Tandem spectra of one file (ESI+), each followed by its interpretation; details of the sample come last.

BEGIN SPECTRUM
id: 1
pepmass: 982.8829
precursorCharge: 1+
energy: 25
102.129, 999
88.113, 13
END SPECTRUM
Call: Tentative composition C63H116NO6+. RT = 1003 s

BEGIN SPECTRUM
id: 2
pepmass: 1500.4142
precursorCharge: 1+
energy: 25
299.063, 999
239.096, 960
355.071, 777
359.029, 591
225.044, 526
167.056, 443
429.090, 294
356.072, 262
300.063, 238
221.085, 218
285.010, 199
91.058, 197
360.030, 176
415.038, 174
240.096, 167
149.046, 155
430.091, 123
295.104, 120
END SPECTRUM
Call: Likely siloxane background ion. RT = 1003 s

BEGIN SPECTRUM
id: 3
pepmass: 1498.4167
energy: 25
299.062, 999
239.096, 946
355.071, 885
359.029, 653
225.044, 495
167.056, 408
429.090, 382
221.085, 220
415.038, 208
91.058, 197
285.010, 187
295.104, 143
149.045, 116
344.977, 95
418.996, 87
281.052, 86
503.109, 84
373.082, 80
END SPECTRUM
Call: Likely siloxane background ion. RT = 1004 s

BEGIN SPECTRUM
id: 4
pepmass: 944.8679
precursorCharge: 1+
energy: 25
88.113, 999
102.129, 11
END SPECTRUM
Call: Tentative composition C60H114NO6+. RT = 1004 s

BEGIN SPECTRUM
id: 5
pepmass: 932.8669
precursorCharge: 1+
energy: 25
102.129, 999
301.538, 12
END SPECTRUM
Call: The ion is C59H114NO6+. Class: Glycerolipids. A better scan would help confirm this. RT = 1005 s

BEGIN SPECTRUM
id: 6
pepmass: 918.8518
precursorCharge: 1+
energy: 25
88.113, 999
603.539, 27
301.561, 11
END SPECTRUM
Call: Tentative composition C58H112NO6+. RT = 1005 s

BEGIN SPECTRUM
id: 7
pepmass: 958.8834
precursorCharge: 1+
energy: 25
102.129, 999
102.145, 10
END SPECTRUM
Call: Tentative composition C61H116NO6+. A better scan would help confirm this. RT = 1006 s

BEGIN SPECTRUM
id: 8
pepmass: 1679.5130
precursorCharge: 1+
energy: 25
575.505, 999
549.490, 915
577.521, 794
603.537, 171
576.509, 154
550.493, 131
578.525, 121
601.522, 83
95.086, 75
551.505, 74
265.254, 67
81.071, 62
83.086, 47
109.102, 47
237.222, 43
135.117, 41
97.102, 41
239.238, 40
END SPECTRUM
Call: The ion is C106H200NO12+. This ion alone may not settle the call. Much of the strong signal is not assigned to this ion. RT = 1006 s

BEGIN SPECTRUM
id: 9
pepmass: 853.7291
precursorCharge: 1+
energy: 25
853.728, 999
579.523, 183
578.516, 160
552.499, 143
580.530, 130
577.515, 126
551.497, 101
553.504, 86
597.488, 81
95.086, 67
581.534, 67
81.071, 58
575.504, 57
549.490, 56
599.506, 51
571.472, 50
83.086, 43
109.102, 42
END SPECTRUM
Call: The ion is C53H98NaO6+. This ion alone may not settle the call. RT = 1006 s

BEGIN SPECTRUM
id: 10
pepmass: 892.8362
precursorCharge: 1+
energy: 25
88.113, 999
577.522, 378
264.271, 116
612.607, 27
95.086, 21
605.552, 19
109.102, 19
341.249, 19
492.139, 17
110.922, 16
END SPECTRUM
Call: Assigned ions: 577.522 C37H69O4+, 264.271 C18H34N+. Tentative composition C56H110NO6+. Class: Glycerolipids. RT = 1006 s

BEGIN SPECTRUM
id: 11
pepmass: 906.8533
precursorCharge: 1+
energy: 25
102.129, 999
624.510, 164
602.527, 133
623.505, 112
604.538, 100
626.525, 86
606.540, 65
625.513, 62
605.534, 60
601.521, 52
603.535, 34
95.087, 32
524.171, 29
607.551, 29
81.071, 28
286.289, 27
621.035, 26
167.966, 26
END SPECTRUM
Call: Tentative composition C57H112NO6+. RT = 1007 s

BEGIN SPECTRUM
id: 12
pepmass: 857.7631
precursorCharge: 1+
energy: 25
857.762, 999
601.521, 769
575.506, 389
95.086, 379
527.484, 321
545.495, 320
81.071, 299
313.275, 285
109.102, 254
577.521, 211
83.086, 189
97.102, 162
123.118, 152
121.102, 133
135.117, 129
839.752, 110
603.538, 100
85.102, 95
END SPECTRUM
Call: Main product ions: 95.086 C7H11+, 81.071 C6H9+. The ion is C55H101O6+. RT = 1007 s

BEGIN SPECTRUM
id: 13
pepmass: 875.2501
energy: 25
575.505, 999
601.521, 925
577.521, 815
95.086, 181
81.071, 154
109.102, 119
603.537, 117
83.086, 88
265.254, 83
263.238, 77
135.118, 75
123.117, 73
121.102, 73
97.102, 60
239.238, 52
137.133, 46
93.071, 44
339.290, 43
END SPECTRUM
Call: Fragments with one fitting formula: 109.102 C8H13+, 95.086 C7H11+, 81.071 C6H9+. No confident formula. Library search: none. The spectrum may be mixed. RT = 1008 s

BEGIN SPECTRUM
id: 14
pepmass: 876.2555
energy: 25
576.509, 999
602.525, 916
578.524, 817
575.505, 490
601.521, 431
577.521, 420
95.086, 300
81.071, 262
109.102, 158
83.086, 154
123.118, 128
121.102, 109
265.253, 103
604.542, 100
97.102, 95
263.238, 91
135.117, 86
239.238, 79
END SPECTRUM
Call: Fragments with one fitting formula: 109.102 C8H13+, 95.086 C7H11+, 81.071 C6H9+. No confident formula. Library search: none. RT = 1009 s

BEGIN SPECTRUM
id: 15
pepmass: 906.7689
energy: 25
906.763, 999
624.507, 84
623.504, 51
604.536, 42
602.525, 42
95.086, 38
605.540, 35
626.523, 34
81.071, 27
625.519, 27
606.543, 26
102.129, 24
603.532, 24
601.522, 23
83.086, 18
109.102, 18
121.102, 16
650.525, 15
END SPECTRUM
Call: Fragments with one fitting formula: 102.129 C6H16N+, 95.086 C7H11+, 81.071 C6H9+. No confident formula. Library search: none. RT = 1010 s

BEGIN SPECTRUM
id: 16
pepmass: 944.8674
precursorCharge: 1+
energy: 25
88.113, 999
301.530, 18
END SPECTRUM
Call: The ion is C60H114NO6+. A better scan would help confirm this. RT = 1010 s

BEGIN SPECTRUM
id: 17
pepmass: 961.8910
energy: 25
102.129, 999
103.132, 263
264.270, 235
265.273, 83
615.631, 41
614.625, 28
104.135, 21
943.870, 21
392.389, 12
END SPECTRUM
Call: Tentative composition C60H117N2O6+. This ion alone may not settle the call. RT = 1011 s

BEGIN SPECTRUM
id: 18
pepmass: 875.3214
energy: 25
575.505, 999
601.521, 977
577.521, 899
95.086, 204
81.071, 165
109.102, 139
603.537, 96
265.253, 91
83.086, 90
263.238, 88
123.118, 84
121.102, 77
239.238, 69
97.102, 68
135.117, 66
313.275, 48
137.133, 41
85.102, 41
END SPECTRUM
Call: Fragments with one fitting formula: 109.102 C8H13+, 95.086 C7H11+, 81.071 C6H9+. No confident formula. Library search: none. The spectrum may be mixed. RT = 1011 s

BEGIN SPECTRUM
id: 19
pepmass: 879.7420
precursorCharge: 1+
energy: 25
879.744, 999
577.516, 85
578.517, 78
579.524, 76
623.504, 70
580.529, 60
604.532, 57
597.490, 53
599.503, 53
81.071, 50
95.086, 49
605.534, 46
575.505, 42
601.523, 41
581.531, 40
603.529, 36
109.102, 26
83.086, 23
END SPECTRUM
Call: Fragments with one fitting formula: 109.102 C8H13+, 95.086 C7H11+, 81.071 C6H9+. No confident formula. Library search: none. RT = 1011 s

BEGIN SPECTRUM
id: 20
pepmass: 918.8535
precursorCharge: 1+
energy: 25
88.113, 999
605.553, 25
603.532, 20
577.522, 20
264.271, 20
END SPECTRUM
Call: Tentative composition C58H112NO6+. RT = 1012 s

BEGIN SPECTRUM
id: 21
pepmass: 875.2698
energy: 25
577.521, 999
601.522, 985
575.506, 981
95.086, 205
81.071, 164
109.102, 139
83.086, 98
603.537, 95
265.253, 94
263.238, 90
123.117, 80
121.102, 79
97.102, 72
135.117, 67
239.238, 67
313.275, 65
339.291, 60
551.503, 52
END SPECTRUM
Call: Fragments with one fitting formula: 109.102 C8H13+, 95.086 C7H11+, 81.071 C6H9+. No confident formula. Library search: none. The spectrum may be mixed. RT = 1012 s

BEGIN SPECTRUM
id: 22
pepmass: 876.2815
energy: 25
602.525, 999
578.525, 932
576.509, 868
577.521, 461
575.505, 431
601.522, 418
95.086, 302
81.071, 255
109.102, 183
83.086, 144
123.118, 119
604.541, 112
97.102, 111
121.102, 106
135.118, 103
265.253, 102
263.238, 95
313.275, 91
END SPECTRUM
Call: Fragments with one fitting formula: 109.102 C8H13+, 95.086 C7H11+, 81.071 C6H9+. No confident formula. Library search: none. RT = 1013 s

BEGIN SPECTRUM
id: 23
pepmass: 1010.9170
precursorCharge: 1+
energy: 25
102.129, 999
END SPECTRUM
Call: Tentative composition C65H120NO6+. A better scan would help confirm this. RT = 1013 s

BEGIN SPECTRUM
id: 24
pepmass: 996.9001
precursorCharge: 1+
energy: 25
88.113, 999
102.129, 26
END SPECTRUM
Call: Tentative composition C64H118NO6+. RT = 1013 s

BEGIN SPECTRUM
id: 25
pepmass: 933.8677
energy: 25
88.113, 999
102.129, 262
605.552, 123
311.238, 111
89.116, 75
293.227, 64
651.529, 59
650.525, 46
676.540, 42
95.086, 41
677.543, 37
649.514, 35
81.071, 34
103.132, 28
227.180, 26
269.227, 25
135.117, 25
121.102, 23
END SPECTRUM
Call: The ion is C59H114NO6+. The selected precursor is its M+1 isotope peak. RT = 1014 s

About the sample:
Instrument: Thermo Q Exactive Plus Orbitrap
Run type: pooled QC
Method: positive mode, reversed phase C18
Run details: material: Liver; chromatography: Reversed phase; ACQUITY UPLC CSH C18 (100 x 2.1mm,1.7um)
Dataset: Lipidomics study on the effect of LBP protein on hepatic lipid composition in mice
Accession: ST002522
